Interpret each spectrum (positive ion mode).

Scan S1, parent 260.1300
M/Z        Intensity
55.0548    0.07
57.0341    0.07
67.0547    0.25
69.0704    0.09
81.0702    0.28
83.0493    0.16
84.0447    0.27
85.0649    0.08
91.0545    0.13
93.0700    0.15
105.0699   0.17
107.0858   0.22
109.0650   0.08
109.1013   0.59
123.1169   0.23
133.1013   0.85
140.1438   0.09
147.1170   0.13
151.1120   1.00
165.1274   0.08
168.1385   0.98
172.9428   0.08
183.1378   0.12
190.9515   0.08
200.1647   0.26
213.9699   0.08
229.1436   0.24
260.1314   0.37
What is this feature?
By mass alone: 147.1170 C11H15+, 140.1438 C9H18N+, 133.1013 C10H13+, 123.1169 C9H15+, 109.1013 C8H13+, 109.0650 C7H9O+, 107.0858 C8H11+, 105.0699 C8H9+, 93.0700 C7H9+, 91.0545 C7H7+, 84.0447 C4H6NO+, 81.0702 C6H9+, 69.0704 C5H9+, 67.0547 C5H7+, 57.0341 C3H5O+, 55.0548 C4H7+. Commonly read as 84.0447 (glutamate or glutamine fragment), though other structures fit. No confident formula. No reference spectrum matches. Retention time: 263 s.

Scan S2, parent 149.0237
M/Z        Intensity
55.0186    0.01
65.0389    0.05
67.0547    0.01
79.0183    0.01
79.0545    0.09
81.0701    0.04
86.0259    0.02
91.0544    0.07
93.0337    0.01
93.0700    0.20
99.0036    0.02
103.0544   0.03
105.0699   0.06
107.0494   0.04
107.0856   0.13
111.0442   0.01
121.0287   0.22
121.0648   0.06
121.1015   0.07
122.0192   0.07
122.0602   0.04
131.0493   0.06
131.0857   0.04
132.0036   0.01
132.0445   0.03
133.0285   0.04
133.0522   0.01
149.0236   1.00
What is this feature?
Composition C8H5O3+; not identified further. This scan alone may not settle the call. Retention time: 265 s.

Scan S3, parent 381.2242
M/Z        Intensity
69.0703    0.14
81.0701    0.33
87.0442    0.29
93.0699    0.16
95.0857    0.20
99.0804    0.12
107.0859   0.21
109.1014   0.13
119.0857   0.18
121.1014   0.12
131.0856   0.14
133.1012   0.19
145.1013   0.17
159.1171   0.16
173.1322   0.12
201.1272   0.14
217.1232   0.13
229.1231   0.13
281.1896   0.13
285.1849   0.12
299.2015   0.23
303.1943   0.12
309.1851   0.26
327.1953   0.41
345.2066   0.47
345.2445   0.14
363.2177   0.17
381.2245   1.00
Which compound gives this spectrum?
Best ion formula, uncertain: C19H34NaO6+. Another ion of the same compound would help confirm this. Retention time: 266 s.
Peaks:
  m/z 381.2245 C19H34NaO6+ (precursor)
  m/z 285.1849 C19H25O2+ (H9NaO4 lost)
  m/z 201.1272 C14H17O+
  m/z 173.1322 C13H17+
  m/z 159.1171 C12H15+
  m/z 145.1013 C11H13+
  m/z 133.1012 C10H13+
  m/z 131.0856 C10H11+
  m/z 121.1014 C9H13+
  m/z 119.0857 C9H11+
  m/z 109.1014 C8H13+
  m/z 107.0859 C8H11+
  m/z 99.0804 C6H11O+
  m/z 95.0857 C7H11+
  m/z 93.0699 C7H9+
  m/z 87.0442 C4H7O2+
  m/z 81.0701 C6H9+
  m/z 69.0703 C5H9+

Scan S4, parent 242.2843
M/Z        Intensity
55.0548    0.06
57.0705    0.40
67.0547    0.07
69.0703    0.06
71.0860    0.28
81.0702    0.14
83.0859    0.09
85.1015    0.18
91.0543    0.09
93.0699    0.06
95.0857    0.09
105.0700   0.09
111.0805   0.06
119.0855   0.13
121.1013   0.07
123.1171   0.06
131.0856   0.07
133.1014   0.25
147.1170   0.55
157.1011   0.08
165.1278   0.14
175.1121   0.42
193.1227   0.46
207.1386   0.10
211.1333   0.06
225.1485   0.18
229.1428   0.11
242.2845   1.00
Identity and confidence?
Composition C16H36N+; not identified further. Retention time: 265 s.

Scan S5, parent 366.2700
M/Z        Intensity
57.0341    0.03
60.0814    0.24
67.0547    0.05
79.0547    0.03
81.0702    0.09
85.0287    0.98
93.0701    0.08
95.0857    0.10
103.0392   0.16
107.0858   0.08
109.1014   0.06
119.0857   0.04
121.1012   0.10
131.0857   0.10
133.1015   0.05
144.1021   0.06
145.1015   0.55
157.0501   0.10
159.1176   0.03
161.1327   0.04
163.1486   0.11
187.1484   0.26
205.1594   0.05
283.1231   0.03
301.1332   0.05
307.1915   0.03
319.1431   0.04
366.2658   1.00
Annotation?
By mass alone: 163.1486 C12H19+, 145.1015 C11H13+, 131.0857 C10H11+, 121.1012 C9H13+, 109.1014 C8H13+, 107.0858 C8H11+, 103.0392 C4H7O3+, 95.0857 C7H11+, 93.0701 C7H9+, 85.0287 C4H5O2+, 81.0702 C6H9+, 67.0547 C5H7+, 60.0814 C3H10N+. Commonly read as 85.0287 (the acylcarnitine marker), though other structures fit. No confident formula. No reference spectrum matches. Retention time: 262 s.

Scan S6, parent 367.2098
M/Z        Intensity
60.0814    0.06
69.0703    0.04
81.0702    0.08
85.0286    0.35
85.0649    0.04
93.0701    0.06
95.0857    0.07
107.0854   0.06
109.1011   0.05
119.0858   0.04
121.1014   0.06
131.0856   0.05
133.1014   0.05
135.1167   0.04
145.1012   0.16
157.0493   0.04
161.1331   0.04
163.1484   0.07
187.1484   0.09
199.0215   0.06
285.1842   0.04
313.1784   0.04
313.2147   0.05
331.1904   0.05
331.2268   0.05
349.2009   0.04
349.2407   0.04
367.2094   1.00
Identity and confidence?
Losses from the precursor: H2O to 349.2009, 2 H2O to 331.1904, 3 H2O to 313.1784. By mass alone: 163.1484 C12H19+, 161.1331 C12H17+, 145.1012 C11H13+, 135.1167 C10H15+, 133.1014 C10H13+, 131.0856 C10H11+, 121.1014 C9H13+, 119.0858 C9H11+, 109.1011 C8H13+, 107.0854 C8H11+, 95.0857 C7H11+, 93.0701 C7H9+, 85.0286 C4H5O2+, 81.0702 C6H9+, 69.0703 C5H9+, 60.0814 C3H10N+. Commonly read as 85.0286 (the acylcarnitine marker), though other structures fit. No confident formula. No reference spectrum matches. Retention time: 260 s.

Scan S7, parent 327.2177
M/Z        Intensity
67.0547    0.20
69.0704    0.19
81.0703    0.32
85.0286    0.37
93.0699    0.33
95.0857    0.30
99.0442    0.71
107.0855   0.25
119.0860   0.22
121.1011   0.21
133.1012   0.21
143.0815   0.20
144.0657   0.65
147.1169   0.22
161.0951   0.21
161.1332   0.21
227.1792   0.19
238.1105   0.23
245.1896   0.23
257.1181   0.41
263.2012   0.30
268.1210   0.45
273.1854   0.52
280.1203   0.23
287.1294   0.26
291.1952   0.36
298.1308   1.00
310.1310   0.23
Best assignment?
C18H31O5+; most likely C18H30O5 as [M+H]+. No structure assigned. This scan alone may not settle the call. Retention time: 261 s.
Peaks:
  m/z 291.1952 C18H27O3+ (2 H2O lost)
  m/z 273.1854 C18H25O2+ (3 H2O lost)
  m/z 263.2012 C17H27O2+ (CH2O2 + H2O lost)
  m/z 245.1896 C17H25O+ (CH6O4 lost)
  m/z 227.1792 C17H23+
  m/z 161.1332 C12H17+
  m/z 147.1169 C11H15+
  m/z 133.1012 C10H13+
  m/z 121.1011 C9H13+
  m/z 119.0860 C9H11+
  m/z 107.0855 C8H11+
  m/z 99.0442 C5H7O2+
  m/z 95.0857 C7H11+
  m/z 93.0699 C7H9+
  m/z 85.0286 C4H5O2+
  m/z 81.0703 C6H9+
  m/z 69.0704 C5H9+
  m/z 67.0547 C5H7+

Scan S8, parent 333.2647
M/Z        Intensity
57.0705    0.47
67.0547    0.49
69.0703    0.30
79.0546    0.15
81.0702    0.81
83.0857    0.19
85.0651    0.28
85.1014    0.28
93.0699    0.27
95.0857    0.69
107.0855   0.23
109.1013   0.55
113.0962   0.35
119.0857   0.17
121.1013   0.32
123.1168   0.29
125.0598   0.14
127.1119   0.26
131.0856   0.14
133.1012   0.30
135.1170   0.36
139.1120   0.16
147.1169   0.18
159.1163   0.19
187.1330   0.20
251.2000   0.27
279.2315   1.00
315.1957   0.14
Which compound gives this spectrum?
C18H37O5+; most likely C18H36O5 as [M+H]+. No structure assigned. Likely class: Fatty Acyls. Retention time: 264 s.
Structure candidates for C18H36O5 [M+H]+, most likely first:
  9,11,12-trihydroxyoctadecanoic acid, CCCCCCC(O)C(O)CC(O)CCCCCCCC(=O)O 0.09
  10,11,12-trihydroxyoctadecanoic acid, CCCCCCC(O)C(O)C(O)CCCCCCCCC(=O)O 0.06
  9,10,12-trihydroxyoctadecanoic acid, CCCCCCC(O)CC(O)C(O)CCCCCCCC(=O)O 0.05
  other 0.80
Peaks:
  m/z 279.2315 C18H31O2+ (3 H2O lost)
  m/z 251.2000 C16H27O2+ (C2H10O3 lost)
  m/z 187.1330 C10H19O3+
  m/z 159.1163 C12H15+
  m/z 147.1169 C11H15+
  m/z 139.1120 C9H15O+
  m/z 135.1170 C10H15+
  m/z 133.1012 C10H13+
  m/z 131.0856 C10H11+
  m/z 127.1119 C8H15O+
  m/z 125.0598 C7H9O2+
  m/z 123.1168 C9H15+
  m/z 121.1013 C9H13+
  m/z 119.0857 C9H11+
  m/z 113.0962 C7H13O+
  m/z 109.1013 C8H13+
  m/z 107.0855 C8H11+
  m/z 95.0857 C7H11+
  m/z 93.0699 C7H9+
  m/z 85.1014 C6H13+
  m/z 85.0651 C5H9O+
  m/z 83.0857 C6H11+
  m/z 81.0702 C6H9+
  m/z 79.0546 C6H7+
  m/z 69.0703 C5H9+
  m/z 67.0547 C5H7+
  m/z 57.0705 C4H9+

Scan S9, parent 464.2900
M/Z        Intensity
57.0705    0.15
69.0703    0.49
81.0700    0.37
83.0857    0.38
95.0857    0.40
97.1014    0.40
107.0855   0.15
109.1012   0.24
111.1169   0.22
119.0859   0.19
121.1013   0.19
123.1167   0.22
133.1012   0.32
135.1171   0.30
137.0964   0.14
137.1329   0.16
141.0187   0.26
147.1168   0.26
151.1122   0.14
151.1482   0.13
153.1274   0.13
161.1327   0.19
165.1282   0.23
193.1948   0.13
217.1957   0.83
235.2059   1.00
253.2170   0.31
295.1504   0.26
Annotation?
By mass alone: 165.1282 C11H17O+, 161.1327 C12H17+, 151.1482 C11H19+, 151.1122 C10H15O+, 147.1168 C11H15+, 137.1329 C10H17+, 137.0964 C9H13O+, 135.1171 C10H15+, 133.1012 C10H13+, 123.1167 C9H15+, 121.1013 C9H13+, 119.0859 C9H11+, 111.1169 C8H15+, 109.1012 C8H13+, 107.0855 C8H11+, 97.1014 C7H13+, 95.0857 C7H11+, 83.0857 C6H11+, 81.0700 C6H9+, 69.0703 C5H9+, 57.0705 C4H9+. Formula candidates: C28H38N3O3+ (score 0.08, explains 91%). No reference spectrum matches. Retention time: 262 s.

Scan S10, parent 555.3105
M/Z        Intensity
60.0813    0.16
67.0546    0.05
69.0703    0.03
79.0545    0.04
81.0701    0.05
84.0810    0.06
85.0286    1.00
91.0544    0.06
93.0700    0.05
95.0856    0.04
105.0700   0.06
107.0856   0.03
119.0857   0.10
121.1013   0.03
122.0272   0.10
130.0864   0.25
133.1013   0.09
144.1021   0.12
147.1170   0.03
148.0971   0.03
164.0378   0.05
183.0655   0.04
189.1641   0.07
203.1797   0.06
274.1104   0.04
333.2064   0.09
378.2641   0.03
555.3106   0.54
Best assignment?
By mass alone: 133.1013 C10H13+, 119.0857 C9H11+, 105.0700 C8H9+, 91.0544 C7H7+, 85.0286 C4H5O2+, 84.0810 C5H10N+, 81.0701 C6H9+, 67.0546 C5H7+, 60.0813 C3H10N+. Commonly read as 85.0286 (the acylcarnitine marker), though other structures fit. Formula candidates: C28H47N2O7S+ (score 0.16, explains 100%). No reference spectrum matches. Retention time: 260 s.

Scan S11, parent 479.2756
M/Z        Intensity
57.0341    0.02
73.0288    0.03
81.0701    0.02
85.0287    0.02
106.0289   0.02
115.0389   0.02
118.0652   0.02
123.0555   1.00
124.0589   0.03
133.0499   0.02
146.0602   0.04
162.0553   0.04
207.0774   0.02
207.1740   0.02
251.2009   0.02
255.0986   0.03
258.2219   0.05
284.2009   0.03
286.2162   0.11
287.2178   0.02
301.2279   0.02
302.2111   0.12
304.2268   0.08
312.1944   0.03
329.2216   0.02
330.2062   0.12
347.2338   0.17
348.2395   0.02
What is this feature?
Best ion formula, uncertain: C25H39N2O7+. Retention time: 260 s.
Peaks:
  m/z 347.2338 C20H31N2O3+
  m/z 330.2062 C20H28NO3+
  m/z 304.2268 C19H30NO2+
  m/z 302.2111 C19H28NO2+
  m/z 286.2162 C19H28NO+
  m/z 258.2219 C18H28N+
  m/z 162.0553 C9H8NO2+
  m/z 123.0555 C6H7N2O+

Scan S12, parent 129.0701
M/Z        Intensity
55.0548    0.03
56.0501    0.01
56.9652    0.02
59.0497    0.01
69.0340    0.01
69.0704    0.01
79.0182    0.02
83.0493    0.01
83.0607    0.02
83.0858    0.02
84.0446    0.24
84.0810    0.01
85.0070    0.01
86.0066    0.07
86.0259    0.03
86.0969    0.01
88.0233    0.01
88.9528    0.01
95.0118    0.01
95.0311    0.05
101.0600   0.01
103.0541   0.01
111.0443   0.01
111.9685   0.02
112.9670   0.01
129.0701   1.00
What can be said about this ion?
Best ion formula, uncertain: C10H9+. Retention time: 263 s.

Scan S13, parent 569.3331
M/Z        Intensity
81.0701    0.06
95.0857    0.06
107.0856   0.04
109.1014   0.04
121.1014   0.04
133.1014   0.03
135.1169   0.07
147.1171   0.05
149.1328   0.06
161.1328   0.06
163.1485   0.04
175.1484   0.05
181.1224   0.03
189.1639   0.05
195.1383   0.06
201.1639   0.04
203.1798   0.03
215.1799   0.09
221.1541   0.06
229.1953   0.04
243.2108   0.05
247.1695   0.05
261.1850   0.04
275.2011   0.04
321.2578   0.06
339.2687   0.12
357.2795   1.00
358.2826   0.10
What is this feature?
[M+H]+ of C30H48O10; probably CC(CCC(=O)O)C1CCC2C3C(O)CC4CC(OC5OC(C(=O)O)C(O)C(O)C5O)CCC4(C)C3CCC12C or a near isomer. Likely class: Steroids and steroid derivatives. Retention time: 260 s.
Peaks:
  m/z 357.2795 C24H37O2+
  m/z 339.2687 C24H35O+
  m/z 275.2011 C18H27O2+
  m/z 261.1850 C17H25O2+
  m/z 247.1695 C16H23O2+
  m/z 243.2108 C18H27+
  m/z 229.1953 C17H25+
  m/z 221.1541 C14H21O2+
  m/z 215.1799 C16H23+
  m/z 195.1383 C12H19O2+
  m/z 189.1639 C14H21+
  m/z 175.1484 C13H19+
  m/z 161.1328 C12H17+
  m/z 149.1328 C11H17+
  m/z 147.1171 C11H15+
  m/z 135.1169 C10H15+
  m/z 121.1014 C9H13+
  m/z 109.1014 C8H13+
  m/z 95.0857 C7H11+
  m/z 81.0701 C6H9+

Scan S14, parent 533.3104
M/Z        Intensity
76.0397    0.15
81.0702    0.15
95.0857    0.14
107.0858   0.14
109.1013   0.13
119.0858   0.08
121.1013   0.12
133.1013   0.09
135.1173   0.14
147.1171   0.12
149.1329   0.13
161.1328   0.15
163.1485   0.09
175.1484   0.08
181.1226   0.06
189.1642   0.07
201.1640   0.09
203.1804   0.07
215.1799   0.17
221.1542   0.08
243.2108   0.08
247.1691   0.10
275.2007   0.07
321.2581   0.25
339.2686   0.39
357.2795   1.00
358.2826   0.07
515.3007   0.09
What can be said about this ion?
Composition C30H45O8+; not identified further. Likely class: Steroids and steroid derivatives. This scan alone may not settle the call. Retention time: 257 s.
Peaks:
  m/z 515.3007 C30H43O7+ (H2O lost)
  m/z 357.2795 C24H37O2+
  m/z 339.2686 C24H35O+
  m/z 321.2581 C24H33+
  m/z 275.2007 C18H27O2+
  m/z 247.1691 C16H23O2+
  m/z 243.2108 C18H27+
  m/z 221.1542 C14H21O2+
  m/z 215.1799 C16H23+
  m/z 203.1804 C15H23+
  m/z 201.1640 C15H21+
  m/z 189.1642 C14H21+
  m/z 181.1226 C11H17O2+
  m/z 175.1484 C13H19+
  m/z 163.1485 C12H19+
  m/z 161.1328 C12H17+
  m/z 149.1329 C11H17+
  m/z 147.1171 C11H15+
  m/z 135.1173 C10H15+
  m/z 133.1013 C10H13+
  m/z 121.1013 C9H13+
  m/z 119.0858 C9H11+
  m/z 109.1013 C8H13+
  m/z 107.0858 C8H11+
  m/z 95.0857 C7H11+
  m/z 81.0702 C6H9+

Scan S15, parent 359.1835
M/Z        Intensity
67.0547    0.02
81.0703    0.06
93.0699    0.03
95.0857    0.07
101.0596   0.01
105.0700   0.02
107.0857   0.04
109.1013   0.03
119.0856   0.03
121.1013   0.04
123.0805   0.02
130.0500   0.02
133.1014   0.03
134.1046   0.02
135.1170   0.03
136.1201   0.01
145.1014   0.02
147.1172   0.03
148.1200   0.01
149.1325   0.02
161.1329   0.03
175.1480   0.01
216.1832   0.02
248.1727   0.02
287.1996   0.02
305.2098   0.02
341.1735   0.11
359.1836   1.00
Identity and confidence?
Best ion formula, uncertain: C19H28NaO5+. Retention time: 258 s.
Peaks:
  m/z 359.1836 C19H28NaO5+ (precursor)
  m/z 341.1735 C19H26NaO4+ (H2O lost)
  m/z 175.1480 C13H19+
  m/z 161.1329 C12H17+
  m/z 149.1325 C11H17+
  m/z 147.1172 C11H15+
  m/z 145.1014 C11H13+
  m/z 135.1170 C10H15+
  m/z 133.1014 C10H13+
  m/z 123.0805 C8H11O+
  m/z 121.1013 C9H13+
  m/z 119.0856 C9H11+
  m/z 109.1013 C8H13+
  m/z 107.0857 C8H11+
  m/z 105.0700 C8H9+
  m/z 101.0596 C5H9O2+
  m/z 95.0857 C7H11+
  m/z 93.0699 C7H9+
  m/z 81.0703 C6H9+
  m/z 67.0547 C5H7+

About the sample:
Organism or sample type: Homo sapiens
Mass spectrometer: Q Exactive
Extract: methanol
Material: urine
Clinical group: healthy
Method: C18 positive ESI, Q Exactive
Study: Amerindians UrbanizationGradient
Repository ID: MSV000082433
